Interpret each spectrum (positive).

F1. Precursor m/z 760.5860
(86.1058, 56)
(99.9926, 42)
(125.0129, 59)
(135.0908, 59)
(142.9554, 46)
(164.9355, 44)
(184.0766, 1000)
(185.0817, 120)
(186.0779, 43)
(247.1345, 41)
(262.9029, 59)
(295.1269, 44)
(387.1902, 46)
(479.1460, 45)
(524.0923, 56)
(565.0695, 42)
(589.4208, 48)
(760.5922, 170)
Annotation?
Likely the lipid PC 34:1 (C42H82NO8P, [M+H]+). Confidence 0.75. It comes off at 455 s.
Fragment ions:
- 760.5922 = precursor
- 589.4208 = C32H62O7P+
- 184.0766 = C12H10NO+

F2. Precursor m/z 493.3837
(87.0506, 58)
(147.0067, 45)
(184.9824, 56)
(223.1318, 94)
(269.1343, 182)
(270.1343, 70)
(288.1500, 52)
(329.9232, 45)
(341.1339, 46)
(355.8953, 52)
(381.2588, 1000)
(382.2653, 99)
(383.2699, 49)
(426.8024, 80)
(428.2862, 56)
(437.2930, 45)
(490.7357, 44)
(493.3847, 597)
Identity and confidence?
Tentative formulas, best first: C25H53N2O7+, score 0.20. It comes off at 696 s.

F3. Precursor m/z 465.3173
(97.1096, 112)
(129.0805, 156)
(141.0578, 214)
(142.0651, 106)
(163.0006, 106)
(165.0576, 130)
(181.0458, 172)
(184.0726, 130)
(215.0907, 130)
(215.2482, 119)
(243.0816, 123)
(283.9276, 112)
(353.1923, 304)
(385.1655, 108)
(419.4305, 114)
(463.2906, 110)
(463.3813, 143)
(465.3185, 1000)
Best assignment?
Low-mass fragments fit 142.0651 C10H8N+. It comes off at 577 s.

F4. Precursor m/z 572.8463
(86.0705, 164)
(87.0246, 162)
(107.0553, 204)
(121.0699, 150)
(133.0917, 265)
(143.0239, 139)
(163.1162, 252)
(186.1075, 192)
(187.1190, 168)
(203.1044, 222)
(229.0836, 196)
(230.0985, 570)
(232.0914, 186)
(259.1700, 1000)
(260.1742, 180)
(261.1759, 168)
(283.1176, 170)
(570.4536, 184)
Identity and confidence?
Low-mass fragments fit 86.0705 C3H8N3+. It comes off at 487 s.

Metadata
Organism or sample type: Mus musculus
Acquired on: maXis
Genotype: germ free
Health: healthy
Method: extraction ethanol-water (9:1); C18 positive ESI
Sex: female
Extract: ethanol-water (9:1)
Study: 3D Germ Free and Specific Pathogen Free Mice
Tags: mouse
